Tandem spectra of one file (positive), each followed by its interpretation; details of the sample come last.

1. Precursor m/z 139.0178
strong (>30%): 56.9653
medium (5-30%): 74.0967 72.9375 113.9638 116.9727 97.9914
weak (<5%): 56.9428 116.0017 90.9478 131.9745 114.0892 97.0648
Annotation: Likely inorganic or metal-containing ion. tR 3.8 min.

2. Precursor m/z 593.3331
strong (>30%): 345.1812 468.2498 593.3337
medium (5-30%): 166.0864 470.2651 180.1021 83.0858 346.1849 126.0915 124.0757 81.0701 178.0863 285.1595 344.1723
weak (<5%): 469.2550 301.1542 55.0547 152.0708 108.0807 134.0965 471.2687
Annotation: Tentatively Urobilinogen, CCC1=C(C)C(Cc2[nH]c(Cc3[nH]c(CC4NC(=O)C(C)=C4CC)c(C)c3CCC(=O)O)c(CCC(=O)O)c2C)NC1=O (C33H44N4O6, [M+H]+). Likely class: Tetrapyrroles and derivatives. tR 3.8 min.
Structure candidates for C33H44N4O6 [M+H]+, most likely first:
- 0.54 Urobilinogen, CCC1=C(C)C(Cc2[nH]c(Cc3[nH]c(CC4NC(=O)C(C)=C4CC)c(C)c3CCC(=O)O)c(CCC(=O)O)c2C)NC1=O
- 0.46 something else
Peak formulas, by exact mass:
- m/z 81.0701 C6H9+
- m/z 83.0858 C6H11+
- m/z 124.0757 C7H10NO+
- m/z 126.0915 C7H12NO+
- m/z 166.0864 C9H12NO2+
- m/z 178.0863 C10H12NO2+
- m/z 180.1021 C10H14NO2+
- m/z 285.1595 C17H21N2O2+
- m/z 301.1542 C17H21N2O3+
- m/z 345.1812 C19H25N2O4+
- m/z 468.2498 C26H34N3O5+
- m/z 470.2651 C26H36N3O5+
- m/z 593.3337 precursor

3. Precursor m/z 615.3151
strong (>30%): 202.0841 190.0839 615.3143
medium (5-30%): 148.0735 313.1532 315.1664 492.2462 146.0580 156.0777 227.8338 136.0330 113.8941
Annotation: Tentatively Urobilinogen, CCC1=C(C)C(Cc2[nH]c(Cc3[nH]c(CC4NC(=O)C(C)=C4CC)c(C)c3CCC(=O)O)c(CCC(=O)O)c2C)NC1=O (C33H44N4O6, [M+Na]+). Likely class: Tetrapyrroles and derivatives. tR 3.8 min.
Structure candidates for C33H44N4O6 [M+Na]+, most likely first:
- 0.66 Urobilinogen, CCC1=C(C)C(Cc2[nH]c(Cc3[nH]c(CC4NC(=O)C(C)=C4CC)c(C)c3CCC(=O)O)c(CCC(=O)O)c2C)NC1=O
- 0.08 CCC1=C(C)C(Cc2[nH]c(Cc3[nH]c(CC4NC(=O)C(CC)=C4C)c(C)c3CCC(=O)O)c(CCC(=O)O)c2C)NC1=O
- 0.26 something else
Peak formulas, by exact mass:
- m/z 146.0580 C7H9NNaO+
- m/z 148.0735 C7H11NNaO+
- m/z 190.0839 C9H13NNaO2+
- m/z 202.0841 C10H13NNaO2+
- m/z 313.1532 C16H22N2NaO3+
- m/z 315.1664 C13H23N4O5+
- m/z 492.2462 C26H35N3NaO5+
- m/z 615.3143 precursor

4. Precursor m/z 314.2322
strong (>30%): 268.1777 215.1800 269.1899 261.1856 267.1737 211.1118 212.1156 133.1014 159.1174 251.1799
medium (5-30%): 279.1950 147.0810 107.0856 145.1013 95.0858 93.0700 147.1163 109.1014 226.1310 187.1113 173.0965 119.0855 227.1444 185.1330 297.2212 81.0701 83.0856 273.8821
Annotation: Composition C17H32NO4+; not identified further. A better scan would help confirm this. Some main peaks are unassigned, so the spectrum may be mixed. tR 3.8 min.

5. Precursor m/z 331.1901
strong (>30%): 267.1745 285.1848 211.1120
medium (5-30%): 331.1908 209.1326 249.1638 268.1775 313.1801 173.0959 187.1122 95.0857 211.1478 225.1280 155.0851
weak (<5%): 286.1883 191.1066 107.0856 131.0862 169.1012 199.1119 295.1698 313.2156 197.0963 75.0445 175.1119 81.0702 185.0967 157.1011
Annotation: [M+H]+ of C20H26O4; a weak lead is 15-Hydroxy-7-oxodehydroabietic acid, CC(C)(O)c1ccc2c(c1)C(=O)CC1C(C)(C(=O)O)CCCC21C or something close to it. Likely class: Prenol lipids. tR 3.8 min.
Structure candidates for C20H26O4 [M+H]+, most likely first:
- 0.24 15-Hydroxy-7-oxodehydroabietic acid, CC(C)(O)c1ccc2c(c1)C(=O)CC1C(C)(C(=O)O)CCCC21C
- 0.12 C=C(CO)c1ccc2c(c1)C(O)CC1C(C)(C(=O)O)CCCC21C
- 0.64 something else
Peak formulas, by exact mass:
- m/z 95.0857 C7H11+
- m/z 107.0856 C8H11+
- m/z 131.0862 C10H11+
- m/z 155.0851 C12H11+
- m/z 169.1012 C13H13+
- m/z 173.0959 C12H13O+
- m/z 187.1122 C13H15O+
- m/z 191.1066 C12H15O2+
- m/z 209.1326 C16H17+
- m/z 211.1120 C15H15O+
- m/z 211.1478 C16H19+
- m/z 225.1280 C16H17O+
- m/z 249.1638 C19H21+ (CH6O4 lost)
- m/z 267.1745 C19H23O+ (CH2O2 + H2O lost)
- m/z 285.1848 C19H25O2+ (CH2O2 lost)
- m/z 313.1801 C20H25O3+ (H2O lost)
- m/z 331.1908 precursor

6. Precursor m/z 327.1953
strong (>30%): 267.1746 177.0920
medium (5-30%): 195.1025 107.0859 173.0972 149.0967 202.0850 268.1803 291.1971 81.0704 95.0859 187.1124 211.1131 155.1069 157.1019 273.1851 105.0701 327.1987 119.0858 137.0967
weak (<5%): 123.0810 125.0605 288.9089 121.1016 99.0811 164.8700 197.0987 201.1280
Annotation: [M+H]+ of C21H26O3; probably Acitretin, COc1cc(C)c(C=CC(C)=CC=CC(C)=CC(=O)O)c(C)c1C or a near isomer. tR 3.8 min.
Structure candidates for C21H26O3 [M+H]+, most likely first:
- 0.48 Acitretin, COc1cc(C)c(C=CC(C)=CC=CC(C)=CC(=O)O)c(C)c1C
- 0.20 COC(=O)C1(C)CCCC2(C)C1=CC(=O)c1cc(C(C)C)ccc12
- 0.03 COc1cc(C=CC(C)=CC=CC(C)=CC(=O)O)c(C)c(C)c1C
- 0.29 something else
Peak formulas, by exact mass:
- m/z 81.0704 C6H9+
- m/z 95.0859 C7H11+
- m/z 99.0811 C6H11O+
- m/z 105.0701 C8H9+
- m/z 107.0859 C8H11+
- m/z 119.0858 C9H11+
- m/z 121.1016 C9H13+
- m/z 123.0810 C8H11O+
- m/z 125.0605 C7H9O2+
- m/z 137.0967 C9H13O+
- m/z 149.0967 C10H13O+
- m/z 155.1069 C9H15O2+
- m/z 157.1019 C12H13+
- m/z 173.0972 C12H13O+
- m/z 177.0920 C11H13O2+
- m/z 187.1124 C13H15O+
- m/z 195.1025 C11H15O3+
- m/z 201.1280 C14H17O+
- m/z 267.1746 C19H23O+ (C2H4O2 lost)
- m/z 273.1851 C18H25O2+ (C3H2O lost)
- m/z 327.1987 precursor

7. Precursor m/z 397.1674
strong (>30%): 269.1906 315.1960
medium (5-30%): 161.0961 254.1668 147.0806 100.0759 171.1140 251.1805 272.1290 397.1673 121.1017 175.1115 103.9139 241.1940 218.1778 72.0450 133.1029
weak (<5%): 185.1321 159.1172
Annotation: Small ions: 121.1017 C9H13+, 100.0759 C5H10NO+, 72.0450 C3H6NO+. tR 3.8 min.

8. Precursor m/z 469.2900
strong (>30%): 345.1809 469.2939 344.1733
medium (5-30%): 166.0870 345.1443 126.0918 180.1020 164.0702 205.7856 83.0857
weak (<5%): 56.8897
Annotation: Small ions: 166.0870 C9H12NO2+, 126.0918 C7H12NO+, 83.0857 C6H11+. tR 3.8 min.

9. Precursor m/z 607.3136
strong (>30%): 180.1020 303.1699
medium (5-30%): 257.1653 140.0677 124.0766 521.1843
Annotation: C33H43N4O7+; most likely C33H42N4O7 as [M+H]+. No structure assigned. tR 3.9 min.
Peak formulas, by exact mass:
- m/z 124.0766 C7H10NO+
- m/z 180.1020 C10H14NO2+
- m/z 257.1653 C16H21N2O+
- m/z 303.1699 C17H23N2O3+

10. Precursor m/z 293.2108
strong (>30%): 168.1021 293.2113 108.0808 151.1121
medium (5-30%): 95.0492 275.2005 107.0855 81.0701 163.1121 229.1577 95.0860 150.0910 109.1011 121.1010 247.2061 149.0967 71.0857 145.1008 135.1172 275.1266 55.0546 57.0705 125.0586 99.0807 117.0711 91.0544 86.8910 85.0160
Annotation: Composition C18H29O3+; not identified further. tR 3.9 min.

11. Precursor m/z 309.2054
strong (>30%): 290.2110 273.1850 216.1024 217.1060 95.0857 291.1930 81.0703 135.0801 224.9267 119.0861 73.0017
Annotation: Best ion formula, uncertain: C18H29O4+. tR 3.9 min.

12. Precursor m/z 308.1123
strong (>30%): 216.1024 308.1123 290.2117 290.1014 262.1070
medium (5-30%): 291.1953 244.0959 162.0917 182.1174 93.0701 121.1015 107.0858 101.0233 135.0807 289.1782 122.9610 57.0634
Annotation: C15H18NO6+; most likely C15H17NO6 as [M+H]+. No structure assigned. tR 3.9 min.
Peak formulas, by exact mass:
- m/z 93.0701 C7H9+
- m/z 101.0233 C4H5O3+
- m/z 107.0858 C8H11+
- m/z 121.1015 C9H13+
- m/z 135.0807 C9H11O+
- m/z 162.0917 C10H12NO+
- m/z 216.1024 C13H14NO2+ (C2H4O4 lost)
- m/z 262.1070 C14H16NO4+ (CH2O2 lost)
- m/z 308.1123 precursor

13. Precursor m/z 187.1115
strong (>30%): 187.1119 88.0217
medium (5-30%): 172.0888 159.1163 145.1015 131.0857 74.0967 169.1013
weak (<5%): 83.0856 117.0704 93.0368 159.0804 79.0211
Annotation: Best ion formula, uncertain: C13H15O+. tR 4.0 min.
Peak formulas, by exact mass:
- m/z 83.0856 C6H11+
- m/z 117.0704 C9H9+ (C4H6O lost)
- m/z 131.0857 C10H11+ (C3H4O lost)
- m/z 145.1015 C11H13+ (C2H2O lost)
- m/z 159.0804 C11H11O+ (C2H4 lost)
- m/z 159.1163 C12H15+ (CO lost)
- m/z 169.1013 C13H13+ (H2O lost)
- m/z 172.0888 C12H12O+•
- m/z 187.1119 precursor

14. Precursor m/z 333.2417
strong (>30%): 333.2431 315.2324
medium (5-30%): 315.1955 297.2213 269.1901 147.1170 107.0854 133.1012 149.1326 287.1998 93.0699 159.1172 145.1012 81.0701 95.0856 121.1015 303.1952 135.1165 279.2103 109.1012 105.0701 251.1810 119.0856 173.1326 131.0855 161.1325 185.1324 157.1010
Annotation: C21H33O3+; most likely C21H32O3 as [M+H]+. No structure assigned. Likely class: Steroids and steroid derivatives. tR 4.0 min.
Structure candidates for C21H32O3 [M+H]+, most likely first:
- 0.30 Alfaxalone, CC(=O)C1CCC2C3CCC4CC(O)CCC4(C)C3C(=O)CC12C
- 0.13 CC(=O)C1=CCC2C3CCC4CC(O)C(O)CC4(C)C3CCC12C
- 0.12 21-Hydroxypregnenolone, CC12CCC(O)CC1=CCC1C2CCC2(C)C(C(=O)CO)CCC12
- 0.08 CC(=O)C1CCC2C3CC(O)=C4CC(O)CCC4(C)C3CCC12C
- 0.37 something else
Peak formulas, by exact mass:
- m/z 81.0701 C6H9+
- m/z 93.0699 C7H9+
- m/z 95.0856 C7H11+
- m/z 105.0701 C8H9+
- m/z 107.0854 C8H11+
- m/z 109.1012 C8H13+
- m/z 119.0856 C9H11+
- m/z 121.1015 C9H13+
- m/z 131.0855 C10H11+
- m/z 133.1012 C10H13+
- m/z 135.1165 C10H15+
- m/z 145.1012 C11H13+
- m/z 147.1170 C11H15+
- m/z 149.1326 C11H17+
- m/z 157.1010 C12H13+
- m/z 159.1172 C12H15+
- m/z 161.1325 C12H17+
- m/z 173.1326 C13H17+
- m/z 185.1324 C14H17+
- m/z 269.1901 C19H25O+ (C2H8O2 lost)
- m/z 279.2103 C21H27+ (3 H2O lost)
- m/z 287.1998 C19H27O2+ (C2H6O lost)
- m/z 297.2213 C21H29O+ (2 H2O lost)
- m/z 303.1952 C19H27O3+ (C2H6 lost)
- m/z 315.2324 C21H31O2+ (H2O lost)
- m/z 333.2431 precursor

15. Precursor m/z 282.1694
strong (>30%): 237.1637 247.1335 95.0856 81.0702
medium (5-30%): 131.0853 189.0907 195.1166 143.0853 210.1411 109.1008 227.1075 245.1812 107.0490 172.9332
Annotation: C15H24NO4+; most likely C15H20O4 as [M+NH4]+. No structure assigned. tR 4.0 min.
Peak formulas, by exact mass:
- m/z 81.0702 C6H9+
- m/z 95.0856 C7H11+
- m/z 107.0490 C7H7O+
- m/z 109.1008 C8H13+
- m/z 131.0853 C10H11+
- m/z 143.0853 C11H11+
- m/z 189.0907 C12H13O2+ (C3H11NO2 lost)
- m/z 247.1335 C15H19O3+ (H2O + NH3 lost)

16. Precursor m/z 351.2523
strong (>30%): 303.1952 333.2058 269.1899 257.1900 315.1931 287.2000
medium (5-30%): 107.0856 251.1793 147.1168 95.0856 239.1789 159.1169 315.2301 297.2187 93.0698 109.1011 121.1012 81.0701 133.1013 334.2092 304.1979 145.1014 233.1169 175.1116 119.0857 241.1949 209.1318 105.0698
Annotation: Best ion formula, uncertain: C21H35O4+. tR 4.0 min.
Structure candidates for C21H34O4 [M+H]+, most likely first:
- 0.12 3alpha,20alpha,21-Trihydroxy-5beta-pregnane-11-one, CC12CC(=O)C3C(CCC4CC(O)CCC43C)C1CCC2C(O)CO
- 0.06 Pregnanetriolone, CC(O)C1(O)CCC2C3CCC4CC(O)CCC4(C)C3C(=O)CC21C
- 0.82 something else
Peak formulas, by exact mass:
- m/z 81.0701 C6H9+
- m/z 93.0698 C7H9+
- m/z 95.0856 C7H11+
- m/z 105.0698 C8H9+
- m/z 107.0856 C8H11+
- m/z 109.1011 C8H13+
- m/z 119.0857 C9H11+
- m/z 121.1012 C9H13+
- m/z 133.1013 C10H13+
- m/z 145.1014 C11H13+
- m/z 147.1168 C11H15+
- m/z 159.1169 C12H15+
- m/z 175.1116 C12H15O+
- m/z 239.1789 C18H23+
- m/z 241.1949 C18H25+
- m/z 251.1793 C19H23+
- m/z 257.1900 C18H25O+ (C3H10O3 lost)
- m/z 269.1899 C19H25O+ (C2H10O3 lost)
- m/z 287.2000 C19H27O2+ (C2H8O2 lost)
- m/z 303.1952 C19H27O3+ (C2H8O lost)

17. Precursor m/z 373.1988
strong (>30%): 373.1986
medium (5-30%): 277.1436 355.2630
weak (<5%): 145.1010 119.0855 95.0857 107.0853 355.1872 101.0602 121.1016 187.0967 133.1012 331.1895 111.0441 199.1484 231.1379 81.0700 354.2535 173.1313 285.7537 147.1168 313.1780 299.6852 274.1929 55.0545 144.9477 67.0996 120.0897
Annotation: C20H30NaO5+; most likely C20H30O5 as [M+Na]+. No structure assigned. tR 4.0 min.
Peak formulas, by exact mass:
- m/z 55.0545 C4H7+
- m/z 81.0700 C6H9+
- m/z 95.0857 C7H11+
- m/z 101.0602 C5H9O2+
- m/z 107.0853 C8H11+
- m/z 111.0441 C6H7O2+
- m/z 119.0855 C9H11+
- m/z 121.1016 C9H13+
- m/z 133.1012 C10H13+
- m/z 145.1010 C11H13+
- m/z 147.1168 C11H15+
- m/z 187.0967 C9H15O4+
- m/z 199.1484 C15H19+
- m/z 231.1379 C15H19O2+
- m/z 277.1436 C16H21O4+ (C4H9NaO lost)
- m/z 313.1780 C18H26NaO3+ (C2H4O2 lost)
- m/z 331.1895 C18H28NaO4+ (C2H2O lost)
- m/z 355.1872 C20H28NaO4+ (H2O lost)
- m/z 373.1986 precursor

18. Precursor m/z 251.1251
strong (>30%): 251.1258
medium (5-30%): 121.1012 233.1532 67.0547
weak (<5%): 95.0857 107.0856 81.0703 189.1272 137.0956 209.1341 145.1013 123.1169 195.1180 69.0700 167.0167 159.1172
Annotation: C12H20NaO4+; most likely C12H20O4 as [M+Na]+. No structure assigned. A better scan would help confirm this. tR 4.0 min.
Peak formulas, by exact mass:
- m/z 67.0547 C5H7+
- m/z 69.0700 C5H9+
- m/z 81.0703 C6H9+
- m/z 95.0857 C7H11+
- m/z 107.0856 C8H11+
- m/z 121.1012 C9H13+
- m/z 123.1169 C9H15+
- m/z 137.0956 C9H13O+
- m/z 145.1013 C11H13+
- m/z 159.1172 C12H15+ (H5NaO4 lost)
- m/z 251.1258 precursor

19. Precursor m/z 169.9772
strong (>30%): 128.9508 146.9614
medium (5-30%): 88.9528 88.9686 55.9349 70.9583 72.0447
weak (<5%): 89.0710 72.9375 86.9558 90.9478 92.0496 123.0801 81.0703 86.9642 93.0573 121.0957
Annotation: Likely inorganic or metal-containing ion. tR 4.1 min.

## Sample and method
Organism or sample type: Rattus norvegicus
Acquired on: Q Exactive
Preparation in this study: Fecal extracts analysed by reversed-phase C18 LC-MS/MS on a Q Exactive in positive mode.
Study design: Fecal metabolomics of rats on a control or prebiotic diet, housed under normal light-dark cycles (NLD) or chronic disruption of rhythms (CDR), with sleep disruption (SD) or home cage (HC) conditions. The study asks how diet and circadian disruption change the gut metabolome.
This injection: treatment: control diet; material: feces; setting: chronic disruption of rhythms
Project: ONR Primary - Rat - fecal
Tags: ONR, Stool, metabolomics, sleep, GNPS
Repository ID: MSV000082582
